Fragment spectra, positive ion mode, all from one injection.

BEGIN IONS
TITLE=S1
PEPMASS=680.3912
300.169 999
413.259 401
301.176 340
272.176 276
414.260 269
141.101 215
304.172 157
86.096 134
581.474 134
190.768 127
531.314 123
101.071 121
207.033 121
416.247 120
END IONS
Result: Small ions: 101.071 C4H9N2O+, 86.096 C5H12N+. No formula scored well. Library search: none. Retention 285 s.

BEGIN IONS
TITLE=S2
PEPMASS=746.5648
184.074 999
605.544 597
603.533 395 C39H71O4+
604.541 273 C35H75NO4P+
606.557 211 C35H77NO4P+
185.073 149
605.631 131
341.304 128 C21H41O3+
577.516 119 C37H69O4+
608.552 108
296.310 107
602.520 105
195.006 104
347.289 104
END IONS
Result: Ion formula probably C41H81NO8P+. Class: Glycerophospholipids. Confidence 0.84. Retention 593 s.

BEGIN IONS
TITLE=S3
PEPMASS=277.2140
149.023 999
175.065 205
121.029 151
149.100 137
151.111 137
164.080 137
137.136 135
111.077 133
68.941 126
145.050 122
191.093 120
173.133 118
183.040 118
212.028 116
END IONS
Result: No formula scored well. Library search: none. Retention 591 s.

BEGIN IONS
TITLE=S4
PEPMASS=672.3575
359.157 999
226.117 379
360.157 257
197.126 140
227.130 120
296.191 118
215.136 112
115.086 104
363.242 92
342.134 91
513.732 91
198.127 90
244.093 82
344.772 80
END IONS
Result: Small ions: 115.086 C5H11N2O+. No formula scored well. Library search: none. Retention 187 s.

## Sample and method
Sample origin: Pseudomonas aeruginosa
Instrument: maXis
Strain: PACF08
Treatment: no bicarbonate (control)
Data set: Bicarbonate and Pseudomonas 3D
Accession: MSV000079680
